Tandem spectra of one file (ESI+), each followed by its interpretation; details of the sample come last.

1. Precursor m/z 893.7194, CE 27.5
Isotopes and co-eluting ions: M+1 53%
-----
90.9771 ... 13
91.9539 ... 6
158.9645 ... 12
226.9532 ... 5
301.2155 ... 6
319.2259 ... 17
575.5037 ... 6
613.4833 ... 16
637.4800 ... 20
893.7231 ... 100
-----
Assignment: Ion formula probably C55H98NaO7+. Retention time: 17.6 min.
Fragment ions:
637.4800 C39H66NaO5+
893.7231 precursor

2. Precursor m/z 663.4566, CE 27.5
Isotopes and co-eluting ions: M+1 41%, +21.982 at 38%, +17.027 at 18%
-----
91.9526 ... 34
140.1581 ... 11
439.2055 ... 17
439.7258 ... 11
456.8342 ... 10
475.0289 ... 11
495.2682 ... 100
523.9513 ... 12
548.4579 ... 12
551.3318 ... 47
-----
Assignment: Tentatively Tris(2,4-di-tert-butylphenyl)phosphate, CC(C)(C)c1ccc(OP(=O)(Oc2ccc(C(C)(C)C)cc2C(C)(C)C)Oc2ccc(C(C)(C)C)cc2C(C)(C)C)c(C(C)(C)C)c1 (C42H63O4P, [M+H]+). A better scan would help confirm this. Retention time: 17.2 min.
Structure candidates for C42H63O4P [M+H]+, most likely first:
Tris(2,4-di-tert-butylphenyl)phosphate, CC(C)(C)c1ccc(OP(=O)(Oc2ccc(C(C)(C)C)cc2C(C)(C)C)Oc2ccc(C(C)(C)C)cc2C(C)(C)C)c(C(C)(C)C)c1 64%
tris(3,5-ditert-butylphenyl) phosphate, CC(C)(C)c1cc(OP(=O)(Oc2cc(C(C)(C)C)cc(C(C)(C)C)c2)Oc2cc(C(C)(C)C)cc(C(C)(C)C)c2)cc(C(C)(C)C)c1 6%
something else 30%
Fragment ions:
439.2055 C26H32O4P+
495.2682 C30H40O4P+
551.3318 C34H48O4P+

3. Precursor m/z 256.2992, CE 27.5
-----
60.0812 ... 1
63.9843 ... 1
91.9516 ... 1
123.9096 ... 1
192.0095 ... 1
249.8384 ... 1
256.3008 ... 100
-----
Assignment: Ion formula probably C17H38N+. Retention time: 17.5 min.

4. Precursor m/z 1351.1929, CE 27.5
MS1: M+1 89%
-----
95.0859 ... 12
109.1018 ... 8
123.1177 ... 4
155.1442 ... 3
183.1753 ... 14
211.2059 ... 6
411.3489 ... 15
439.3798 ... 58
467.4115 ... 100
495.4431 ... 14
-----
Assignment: Ion formula probably C82H160NO12+. Retention time: 17.7 min.
Fragment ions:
95.0859 C7H11+
109.1018 C8H13+
183.1753 C12H23O+
211.2059 C14H27O+
411.3489 C25H47O4+
439.3798 C27H51O4+
467.4115 C29H55O4+
495.4431 C31H59O4+

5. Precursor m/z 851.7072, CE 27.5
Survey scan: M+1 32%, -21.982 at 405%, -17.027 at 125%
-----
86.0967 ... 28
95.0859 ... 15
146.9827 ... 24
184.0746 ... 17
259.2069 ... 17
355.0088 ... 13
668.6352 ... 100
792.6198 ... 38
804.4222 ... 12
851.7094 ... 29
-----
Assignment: Fragments with one fitting formula: 95.0859 C7H11+, 86.0967 C5H12N+. Retention time: 17.2 min.

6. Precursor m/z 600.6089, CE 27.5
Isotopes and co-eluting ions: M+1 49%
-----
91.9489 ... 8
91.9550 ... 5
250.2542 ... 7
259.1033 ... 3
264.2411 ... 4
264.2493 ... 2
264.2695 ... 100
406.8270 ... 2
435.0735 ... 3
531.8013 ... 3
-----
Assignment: Ion formula probably C41H78NO+. This ion alone may not settle the call. Retention time: 17.4 min.
Fragment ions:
250.2542 C17H32N+
264.2695 C18H34N+

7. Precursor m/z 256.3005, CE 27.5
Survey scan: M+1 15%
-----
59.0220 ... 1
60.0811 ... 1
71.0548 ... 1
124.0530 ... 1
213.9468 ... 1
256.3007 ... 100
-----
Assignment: Ion formula C17H38N+; adduct and structure open. Retention time: 17.2 min.

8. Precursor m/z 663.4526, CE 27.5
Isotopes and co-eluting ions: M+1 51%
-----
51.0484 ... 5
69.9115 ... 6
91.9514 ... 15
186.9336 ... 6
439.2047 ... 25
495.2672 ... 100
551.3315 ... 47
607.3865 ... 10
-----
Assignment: [M+H]+ of C42H63O4P; probably Tris(2,4-di-tert-butylphenyl)phosphate, CC(C)(C)c1ccc(OP(=O)(Oc2ccc(C(C)(C)C)cc2C(C)(C)C)Oc2ccc(C(C)(C)C)cc2C(C)(C)C)c(C(C)(C)C)c1 or a near isomer. Likely class: Organic phosphoric acids and derivatives. Retention time: 17.6 min.
Structure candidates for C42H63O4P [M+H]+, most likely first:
Tris(2,4-di-tert-butylphenyl)phosphate, CC(C)(C)c1ccc(OP(=O)(Oc2ccc(C(C)(C)C)cc2C(C)(C)C)Oc2ccc(C(C)(C)C)cc2C(C)(C)C)c(C(C)(C)C)c1 39%
tris(3,5-ditert-butylphenyl) phosphate, CC(C)(C)c1cc(OP(=O)(Oc2cc(C(C)(C)C)cc(C(C)(C)C)c2)Oc2cc(C(C)(C)C)cc(C(C)(C)C)c2)cc(C(C)(C)C)c1 4%
something else 57%
Fragment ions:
439.2047 C26H32O4P+
495.2672 C30H40O4P+
551.3315 C34H48O4P+

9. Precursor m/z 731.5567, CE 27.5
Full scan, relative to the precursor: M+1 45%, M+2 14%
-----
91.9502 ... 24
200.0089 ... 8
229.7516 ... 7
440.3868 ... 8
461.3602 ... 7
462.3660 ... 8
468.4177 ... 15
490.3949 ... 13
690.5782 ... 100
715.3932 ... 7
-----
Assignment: Ion formula probably C43H80KO6+. This ion alone may not settle the call. Retention time: 17.7 min.

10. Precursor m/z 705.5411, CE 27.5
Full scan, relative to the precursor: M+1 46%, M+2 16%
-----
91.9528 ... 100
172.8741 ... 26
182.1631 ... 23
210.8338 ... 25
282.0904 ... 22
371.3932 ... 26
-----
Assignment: Ion formula C41H78KO6+; adduct and structure open. This ion alone may not settle the call. Some main peaks are unassigned, so the spectrum may be mixed. Retention time: 17.6 min.

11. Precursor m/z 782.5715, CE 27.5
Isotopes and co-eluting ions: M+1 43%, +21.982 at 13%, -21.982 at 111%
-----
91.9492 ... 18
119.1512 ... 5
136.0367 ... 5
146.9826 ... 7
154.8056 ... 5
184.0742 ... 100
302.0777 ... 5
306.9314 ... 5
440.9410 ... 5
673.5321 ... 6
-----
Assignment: Likely formula C44H80NO8P ([M+H]+, ion C44H81NO8P+). Likely class: Glycerophospholipids. Retention time: 17.3 min.
Fragment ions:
184.0742 C5H15NO4P+
673.5321 C42H74O4P+

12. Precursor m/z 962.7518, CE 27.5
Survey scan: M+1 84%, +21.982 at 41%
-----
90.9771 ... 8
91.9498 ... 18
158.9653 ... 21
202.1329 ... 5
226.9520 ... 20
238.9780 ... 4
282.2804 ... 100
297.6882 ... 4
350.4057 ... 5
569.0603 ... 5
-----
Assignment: Ion formula probably C57H105NO8P+. A better scan would help confirm this. Retention time: 17.6 min.
Structure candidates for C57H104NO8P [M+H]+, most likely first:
CCC=CCC=CCC=CCC=CCCCCC(=O)OC(COC=CCCCCCCCCCCCCCCCC)COP(=O)(O)OCCNC(=O)CCCCCCCCCCCCCCC 8%
CCC=CCC=CCC=CCC=CCCCCCCC(=O)OC(COC=CCCCCCCCCCCCCCC)COP(=O)(O)OCCNC(=O)CCCCCCCCCCCCCCC 3%
CCC=CCC=CCC=CCCCCCCCC(=O)OC(COC=CCCCCCCCCCCC=CCCCC)COP(=O)(O)OCCNC(=O)CCCCCCCCCCCCCCC 3%
CCCCCC=CCC=CCC=CCC=CCCCCCC(=O)OC(COC=CCCCCCCCCCCCC)COP(=O)(O)OCCNC(=O)CCCCCCCCCCCCCCC 3%
CCCCCC=CCC=CCC=CCC=CCC=CCCCCCCCCCCCCCCCCC(=O)OCC(O)COP(=O)(O)OCCNC(=O)CCCCCCCCCCCCCCC 3%
something else 80%
Fragment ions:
282.2804 C18H36NO+

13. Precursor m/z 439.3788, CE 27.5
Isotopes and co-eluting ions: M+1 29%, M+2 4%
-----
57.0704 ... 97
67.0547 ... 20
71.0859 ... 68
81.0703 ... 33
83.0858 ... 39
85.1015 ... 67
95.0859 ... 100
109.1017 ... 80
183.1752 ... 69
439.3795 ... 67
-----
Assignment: Ion formula C27H51O4+; adduct and structure open. Likely class: Glycerolipids. Retention time: 17.5 min.
Fragment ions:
57.0704 C4H9+
67.0547 C5H7+
71.0859 C5H11+
81.0703 C6H9+
83.0858 C6H11+
85.1015 C6H13+
95.0859 C7H11+
109.1017 C8H13+
183.1752 C12H23O+
439.3795 precursor

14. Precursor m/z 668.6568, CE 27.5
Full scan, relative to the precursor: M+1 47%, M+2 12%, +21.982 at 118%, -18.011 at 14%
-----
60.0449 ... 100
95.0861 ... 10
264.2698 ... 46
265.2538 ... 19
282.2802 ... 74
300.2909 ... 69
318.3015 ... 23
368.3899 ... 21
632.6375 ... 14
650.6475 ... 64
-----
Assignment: Tentatively the lipid Cer 42:0;O3 (C42H85NO4, [M+H]+). Retention time: 17.3 min.
Fragment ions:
60.0449 C2H6NO+
95.0861 C7H11+
264.2698 C18H34N+
265.2538 C18H33O+
282.2802 C18H36NO+
300.2909 C18H38NO2+
318.3015 C18H40NO3+
368.3899 C24H50NO+
632.6375 C42H82NO2+
650.6475 C42H84NO3+

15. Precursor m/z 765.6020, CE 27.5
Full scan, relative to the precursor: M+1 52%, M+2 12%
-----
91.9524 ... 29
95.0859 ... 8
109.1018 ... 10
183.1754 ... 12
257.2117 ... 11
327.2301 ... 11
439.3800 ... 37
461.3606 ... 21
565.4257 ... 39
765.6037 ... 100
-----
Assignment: Ion formula probably C47H82NaO6+. Retention time: 17.5 min.
Fragment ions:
95.0859 C7H11+
109.1018 C8H13+
183.1754 C12H23O+
257.2117 C15H29O3+
327.2301 C20H32NaO2+
461.3606 C27H50NaO4+
565.4257 C35H58NaO4+
765.6037 precursor

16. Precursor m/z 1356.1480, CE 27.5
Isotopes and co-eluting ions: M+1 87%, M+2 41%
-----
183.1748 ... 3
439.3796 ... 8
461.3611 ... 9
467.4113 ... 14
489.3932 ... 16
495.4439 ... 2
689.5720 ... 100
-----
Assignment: Ion formula probably C82H156NaO12+. Some main peaks are unassigned, so the spectrum may be mixed. Retention time: 17.7 min.

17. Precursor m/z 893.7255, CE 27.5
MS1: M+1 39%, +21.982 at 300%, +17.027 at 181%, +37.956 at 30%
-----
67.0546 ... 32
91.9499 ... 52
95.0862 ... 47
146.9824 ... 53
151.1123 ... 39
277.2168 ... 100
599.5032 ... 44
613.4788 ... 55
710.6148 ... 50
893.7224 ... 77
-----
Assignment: Fragments with one fitting formula: 95.0862 C7H11+, 67.0546 C5H7+. Retention time: 17.3 min.

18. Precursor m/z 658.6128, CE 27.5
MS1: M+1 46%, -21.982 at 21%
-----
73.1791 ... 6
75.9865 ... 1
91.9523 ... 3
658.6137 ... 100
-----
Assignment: Ion formula probably C41H81NNaO3+. This ion alone may not settle the call. Retention time: 17.5 min.

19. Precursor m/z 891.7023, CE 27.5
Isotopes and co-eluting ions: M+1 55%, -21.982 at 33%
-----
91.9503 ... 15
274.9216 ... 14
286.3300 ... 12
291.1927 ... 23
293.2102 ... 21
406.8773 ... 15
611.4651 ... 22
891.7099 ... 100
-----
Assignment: Ion formula probably C55H96NaO7+. Retention time: 17.5 min.
Fragment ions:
291.1927 C16H28NaO3+
891.7099 precursor

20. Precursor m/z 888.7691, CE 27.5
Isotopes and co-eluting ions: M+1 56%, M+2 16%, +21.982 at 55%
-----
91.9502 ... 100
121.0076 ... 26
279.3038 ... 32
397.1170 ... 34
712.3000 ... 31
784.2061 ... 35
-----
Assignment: Ion formula probably C55H102NO7+. This ion alone may not settle the call. Some main peaks are unassigned, so the spectrum may be mixed. Retention time: 17.4 min.

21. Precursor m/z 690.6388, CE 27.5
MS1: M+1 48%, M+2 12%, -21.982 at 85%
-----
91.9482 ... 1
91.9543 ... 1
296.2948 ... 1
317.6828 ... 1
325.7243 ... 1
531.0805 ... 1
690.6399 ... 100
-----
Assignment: Ion formula C42H85NNaO4+; adduct and structure open. This ion alone may not settle the call. Retention time: 17.3 min.

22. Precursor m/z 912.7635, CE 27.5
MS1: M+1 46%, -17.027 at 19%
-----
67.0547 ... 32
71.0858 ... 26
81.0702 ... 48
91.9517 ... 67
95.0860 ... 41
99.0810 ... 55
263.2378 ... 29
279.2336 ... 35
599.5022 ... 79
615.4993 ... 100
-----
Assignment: Ion formula probably C57H102NO7+. Retention time: 17.5 min.
Fragment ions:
67.0547 C5H7+
71.0858 C5H11+
81.0702 C6H9+
95.0860 C7H11+
99.0810 C6H11O+
263.2378 C18H31O+
279.2336 C18H31O2+
599.5022 C39H67O4+
615.4993 C39H67O5+

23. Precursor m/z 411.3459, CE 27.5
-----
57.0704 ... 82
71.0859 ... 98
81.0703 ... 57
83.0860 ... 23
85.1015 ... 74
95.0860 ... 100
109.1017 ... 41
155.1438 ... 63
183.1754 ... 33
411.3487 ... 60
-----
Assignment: Ion formula probably C25H47O4+. Retention time: 17.6 min.
Fragment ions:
57.0704 C4H9+
71.0859 C5H11+
81.0703 C6H9+
83.0860 C6H11+
85.1015 C6H13+
95.0860 C7H11+
109.1017 C8H13+
155.1438 C10H19O+
183.1754 C12H23O+
411.3487 precursor

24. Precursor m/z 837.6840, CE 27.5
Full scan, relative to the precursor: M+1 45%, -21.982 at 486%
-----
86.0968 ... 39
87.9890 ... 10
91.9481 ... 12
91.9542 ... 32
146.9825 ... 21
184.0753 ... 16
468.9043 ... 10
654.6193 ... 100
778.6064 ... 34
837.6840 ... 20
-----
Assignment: Probably SM 42:1;O2, C47H95N2O6P, as [M+Na]+. Retention time: 17.4 min.
Fragment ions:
86.0968 C5H12N+
146.9825 C2H5NaO4P+
184.0753 C12H10NO+
778.6064 C44H86NNaO6P+
837.6840 precursor

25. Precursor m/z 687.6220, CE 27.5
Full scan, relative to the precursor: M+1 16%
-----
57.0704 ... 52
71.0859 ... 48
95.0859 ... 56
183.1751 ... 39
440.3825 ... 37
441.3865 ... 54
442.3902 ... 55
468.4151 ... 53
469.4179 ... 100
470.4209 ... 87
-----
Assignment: Fragments with one fitting formula: 95.0859 C7H11+, 71.0859 C5H11+, 57.0704 C4H9+. Retention time: 17.7 min.

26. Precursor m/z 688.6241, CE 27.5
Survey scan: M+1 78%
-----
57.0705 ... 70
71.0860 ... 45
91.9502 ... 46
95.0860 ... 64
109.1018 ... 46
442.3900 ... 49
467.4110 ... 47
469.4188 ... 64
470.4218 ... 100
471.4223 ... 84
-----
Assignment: Fragments with one fitting formula: 109.1018 C8H13+, 95.0860 C7H11+, 71.0860 C5H11+, 57.0705 C4H9+. Formula candidates: C44H82NO4+ (score 0.48, explains 64%). Retention time: 17.6 min.

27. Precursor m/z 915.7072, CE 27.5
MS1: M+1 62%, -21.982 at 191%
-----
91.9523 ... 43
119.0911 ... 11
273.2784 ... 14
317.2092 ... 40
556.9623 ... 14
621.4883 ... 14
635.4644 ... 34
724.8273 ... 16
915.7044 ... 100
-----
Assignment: Ion formula probably C57H96NaO7+. Retention time: 17.4 min.
Fragment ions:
273.2784 C17H37O2+
317.2092 C18H30NaO3+
635.4644 C39H64NaO5+
915.7044 precursor

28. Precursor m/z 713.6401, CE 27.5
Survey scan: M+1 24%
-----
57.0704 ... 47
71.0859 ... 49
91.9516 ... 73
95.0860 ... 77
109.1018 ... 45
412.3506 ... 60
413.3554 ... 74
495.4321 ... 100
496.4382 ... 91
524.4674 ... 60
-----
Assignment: Fragments with one fitting formula: 109.1018 C8H13+, 95.0860 C7H11+, 71.0859 C5H11+, 57.0704 C4H9+. Retention time: 17.7 min.

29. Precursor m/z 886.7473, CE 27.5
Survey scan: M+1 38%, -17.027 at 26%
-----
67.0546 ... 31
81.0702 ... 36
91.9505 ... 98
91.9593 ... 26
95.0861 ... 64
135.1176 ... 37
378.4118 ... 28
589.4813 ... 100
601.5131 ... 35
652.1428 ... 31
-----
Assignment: Ion formula C55H100NO7+; adduct and structure open. Likely class: Glycerolipids. A better scan would help confirm this. Retention time: 17.5 min.
Fragment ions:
67.0546 C5H7+
81.0702 C6H9+
95.0861 C7H11+
135.1176 C10H15+
378.4118 C26H52N+
589.4813 C37H65O5+

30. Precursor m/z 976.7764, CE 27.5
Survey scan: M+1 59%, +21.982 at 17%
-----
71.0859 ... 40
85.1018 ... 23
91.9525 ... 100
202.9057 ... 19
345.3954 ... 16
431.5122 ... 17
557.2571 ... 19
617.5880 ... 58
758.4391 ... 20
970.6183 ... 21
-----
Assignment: Fragments with one fitting formula: 85.1018 C6H13+, 71.0859 C5H11+. Retention time: 17.3 min.

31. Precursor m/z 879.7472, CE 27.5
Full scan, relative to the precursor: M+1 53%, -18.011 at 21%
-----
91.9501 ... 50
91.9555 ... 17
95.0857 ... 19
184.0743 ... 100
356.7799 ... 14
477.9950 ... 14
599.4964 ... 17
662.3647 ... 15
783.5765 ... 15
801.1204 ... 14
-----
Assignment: Fragments with one fitting formula: 95.0857 C7H11+. Retention time: 17.2 min.

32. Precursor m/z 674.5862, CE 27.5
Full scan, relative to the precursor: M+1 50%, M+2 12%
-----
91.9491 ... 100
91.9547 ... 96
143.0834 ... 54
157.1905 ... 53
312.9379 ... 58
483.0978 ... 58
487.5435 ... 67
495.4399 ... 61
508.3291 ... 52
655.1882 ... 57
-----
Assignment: Ion formula probably C41H81KNO3+. This ion alone may not settle the call. Some main peaks are unassigned, so the spectrum may be mixed. Retention time: 17.4 min.

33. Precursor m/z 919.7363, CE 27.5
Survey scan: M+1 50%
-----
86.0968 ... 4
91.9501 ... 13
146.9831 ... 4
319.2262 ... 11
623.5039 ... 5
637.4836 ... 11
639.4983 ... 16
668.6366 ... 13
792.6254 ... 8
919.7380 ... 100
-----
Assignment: Fragments with one fitting formula: 86.0968 C5H12N+. Possible markers: 86.0968 (leucine or isoleucine immonium). Retention time: 17.5 min.

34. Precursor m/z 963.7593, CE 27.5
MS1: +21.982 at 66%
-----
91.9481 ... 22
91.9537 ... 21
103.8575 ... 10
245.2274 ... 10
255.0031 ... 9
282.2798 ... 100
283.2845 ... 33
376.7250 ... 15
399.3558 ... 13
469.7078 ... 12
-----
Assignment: Ion formula probably C57H105NO8P+. The selected precursor is its M+1 isotope peak. Retention time: 17.6 min.

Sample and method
Instrument: Thermo Q Exactive Orbitrap
Study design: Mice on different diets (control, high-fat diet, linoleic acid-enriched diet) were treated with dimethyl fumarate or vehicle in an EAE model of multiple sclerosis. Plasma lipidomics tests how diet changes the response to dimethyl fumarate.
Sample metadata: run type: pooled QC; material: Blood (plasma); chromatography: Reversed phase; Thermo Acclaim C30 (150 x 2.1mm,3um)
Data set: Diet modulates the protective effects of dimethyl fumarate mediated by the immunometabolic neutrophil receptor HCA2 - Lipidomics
